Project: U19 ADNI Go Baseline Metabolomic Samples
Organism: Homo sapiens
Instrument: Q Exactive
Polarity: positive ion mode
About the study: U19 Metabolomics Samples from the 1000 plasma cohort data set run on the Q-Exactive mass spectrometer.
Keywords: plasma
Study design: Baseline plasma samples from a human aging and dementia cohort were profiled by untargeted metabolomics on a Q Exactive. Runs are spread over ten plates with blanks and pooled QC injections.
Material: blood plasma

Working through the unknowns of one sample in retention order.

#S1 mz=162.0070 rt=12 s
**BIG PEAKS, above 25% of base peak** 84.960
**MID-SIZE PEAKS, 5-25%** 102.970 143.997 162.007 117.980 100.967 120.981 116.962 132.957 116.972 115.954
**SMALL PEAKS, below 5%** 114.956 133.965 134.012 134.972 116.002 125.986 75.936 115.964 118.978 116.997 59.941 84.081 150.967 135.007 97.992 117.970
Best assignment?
Likely inorganic or metal-containing ion.

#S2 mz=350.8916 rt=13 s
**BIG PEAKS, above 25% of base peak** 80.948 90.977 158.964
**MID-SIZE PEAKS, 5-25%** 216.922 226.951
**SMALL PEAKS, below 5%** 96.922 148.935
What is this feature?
Likely inorganic or metal-containing ion.

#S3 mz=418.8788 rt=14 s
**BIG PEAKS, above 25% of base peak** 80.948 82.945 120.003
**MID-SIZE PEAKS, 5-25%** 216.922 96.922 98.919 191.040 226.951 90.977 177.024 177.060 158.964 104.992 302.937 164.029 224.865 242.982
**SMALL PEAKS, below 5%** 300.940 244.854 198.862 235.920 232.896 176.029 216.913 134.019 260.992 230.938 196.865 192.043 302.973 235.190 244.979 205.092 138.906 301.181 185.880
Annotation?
Likely inorganic or metal-containing ion.

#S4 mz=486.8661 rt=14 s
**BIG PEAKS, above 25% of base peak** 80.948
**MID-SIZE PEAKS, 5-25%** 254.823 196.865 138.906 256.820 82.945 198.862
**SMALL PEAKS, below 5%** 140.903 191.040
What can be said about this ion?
Likely inorganic or metal-containing ion.

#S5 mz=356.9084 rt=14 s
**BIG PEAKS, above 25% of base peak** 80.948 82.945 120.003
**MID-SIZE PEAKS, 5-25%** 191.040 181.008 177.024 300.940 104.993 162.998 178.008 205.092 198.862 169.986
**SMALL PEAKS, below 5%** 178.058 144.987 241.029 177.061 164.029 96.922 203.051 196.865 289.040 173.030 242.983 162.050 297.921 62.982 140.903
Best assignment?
Likely inorganic or metal-containing ion. A better scan would help confirm this.

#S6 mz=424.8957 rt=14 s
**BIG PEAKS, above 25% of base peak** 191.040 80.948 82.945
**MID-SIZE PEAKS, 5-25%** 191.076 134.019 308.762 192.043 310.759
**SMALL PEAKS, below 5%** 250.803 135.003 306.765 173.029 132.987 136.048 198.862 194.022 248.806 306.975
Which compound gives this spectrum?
Likely inorganic or metal-containing ion. A better scan would help confirm this.

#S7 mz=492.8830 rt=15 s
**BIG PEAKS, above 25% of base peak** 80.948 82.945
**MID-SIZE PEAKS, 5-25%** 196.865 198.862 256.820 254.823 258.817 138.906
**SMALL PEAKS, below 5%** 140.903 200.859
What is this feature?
Likely inorganic or metal-containing ion.

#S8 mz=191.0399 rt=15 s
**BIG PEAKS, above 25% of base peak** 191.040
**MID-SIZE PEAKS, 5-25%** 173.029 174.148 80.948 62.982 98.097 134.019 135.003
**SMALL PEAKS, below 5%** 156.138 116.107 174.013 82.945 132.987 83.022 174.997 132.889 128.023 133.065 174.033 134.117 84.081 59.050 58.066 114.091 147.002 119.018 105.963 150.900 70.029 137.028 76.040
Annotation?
Precursor loses NH3 to 174.013, H2O to 173.029.

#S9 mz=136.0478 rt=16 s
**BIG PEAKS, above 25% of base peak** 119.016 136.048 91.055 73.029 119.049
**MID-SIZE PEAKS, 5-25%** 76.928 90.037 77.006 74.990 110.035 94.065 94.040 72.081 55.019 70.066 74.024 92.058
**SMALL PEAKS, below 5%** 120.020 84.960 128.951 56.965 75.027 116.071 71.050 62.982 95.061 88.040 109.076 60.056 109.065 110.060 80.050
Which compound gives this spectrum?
Composition C4H7N3NaO+; not identified further. This ion alone may not settle the call. Much of the strong signal is not assigned to this ion.

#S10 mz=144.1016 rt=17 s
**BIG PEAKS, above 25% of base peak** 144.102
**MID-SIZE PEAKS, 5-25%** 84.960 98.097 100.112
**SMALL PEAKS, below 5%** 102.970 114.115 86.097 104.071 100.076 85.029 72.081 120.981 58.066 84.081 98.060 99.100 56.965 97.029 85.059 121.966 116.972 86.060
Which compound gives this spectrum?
Composition C7H14NO2+; not identified further. Class: Carboxylic acids and derivatives.
Assigned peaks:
58.066 = C3H8N+ (C4H6O2 lost)
72.081 = C4H10N+ (C3H4O2 lost)
84.081 = C5H10N+ (C2H4O2 lost)
85.029 = C4H5O2+ (C3H9N lost)
86.097 = C5H12N+ (C2H2O2 lost)
98.060 = C5H8NO+ (C2H6O lost)
98.097 = C6H12N+ (CH2O2 lost)
100.076 = C5H10NO+ (C2H4O lost)
100.112 = C6H14N+ (CO2 lost)
104.071 = C4H10NO2+ (C3H4 lost)
144.102 = C7H14NO2+ precursor

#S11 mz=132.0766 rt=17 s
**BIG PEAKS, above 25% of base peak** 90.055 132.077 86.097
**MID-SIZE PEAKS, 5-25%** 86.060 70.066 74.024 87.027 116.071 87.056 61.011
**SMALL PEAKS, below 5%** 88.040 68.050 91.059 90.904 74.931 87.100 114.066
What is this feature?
[M+H]+ of C4H9N3O2, probably Creatine, CN(CC(=O)O)C(=N)N. Class: Carboxylic acids and derivatives.
Candidates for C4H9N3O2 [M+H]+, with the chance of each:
Creatine, CN(CC(=O)O)C(=N)N (0.88)
something else (0.12)
Assigned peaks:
74.024 = C2H4NO2+ (C2H6N2 lost)
87.056 = C3H7N2O+ (CH3NO lost)
88.040 = C3H6NO2+ (CH4N2 lost)
90.055 = C3H8NO2+ (CH2N2 lost)
132.077 = C4H10N3O2+ precursor

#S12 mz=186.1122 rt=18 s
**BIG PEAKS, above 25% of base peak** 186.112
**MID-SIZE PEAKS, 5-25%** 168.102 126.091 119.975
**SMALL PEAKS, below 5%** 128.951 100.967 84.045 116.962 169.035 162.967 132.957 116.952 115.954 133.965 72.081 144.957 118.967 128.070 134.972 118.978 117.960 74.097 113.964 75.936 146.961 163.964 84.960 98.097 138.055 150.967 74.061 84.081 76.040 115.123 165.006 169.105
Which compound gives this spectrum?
Ion C9H16NO3+, likely [M+H]+ of C9H15NO3; structure open.

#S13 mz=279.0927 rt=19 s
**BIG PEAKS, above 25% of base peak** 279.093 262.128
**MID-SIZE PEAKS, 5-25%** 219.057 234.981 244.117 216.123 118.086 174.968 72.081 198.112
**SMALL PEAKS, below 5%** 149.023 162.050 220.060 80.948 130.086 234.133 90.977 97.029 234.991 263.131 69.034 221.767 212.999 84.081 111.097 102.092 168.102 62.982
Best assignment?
Tentative composition C18H16OP+. A better scan would help confirm this. Much of the strong signal is not assigned to this ion.

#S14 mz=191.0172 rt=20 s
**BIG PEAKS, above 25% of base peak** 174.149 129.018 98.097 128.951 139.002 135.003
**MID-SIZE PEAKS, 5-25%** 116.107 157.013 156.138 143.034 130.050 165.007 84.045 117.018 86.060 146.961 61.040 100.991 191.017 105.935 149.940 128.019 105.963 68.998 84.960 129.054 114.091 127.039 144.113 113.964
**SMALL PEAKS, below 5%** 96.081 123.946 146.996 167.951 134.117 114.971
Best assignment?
Likely inorganic or metal-containing ion. A better scan would help confirm this.

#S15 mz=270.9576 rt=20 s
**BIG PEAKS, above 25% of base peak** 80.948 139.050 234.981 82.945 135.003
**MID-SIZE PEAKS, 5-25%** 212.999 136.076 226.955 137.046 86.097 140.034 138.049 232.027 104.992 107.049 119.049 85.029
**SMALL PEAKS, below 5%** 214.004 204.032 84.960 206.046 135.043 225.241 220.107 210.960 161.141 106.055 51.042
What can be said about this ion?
Likely inorganic or metal-containing ion. A better scan would help confirm this.
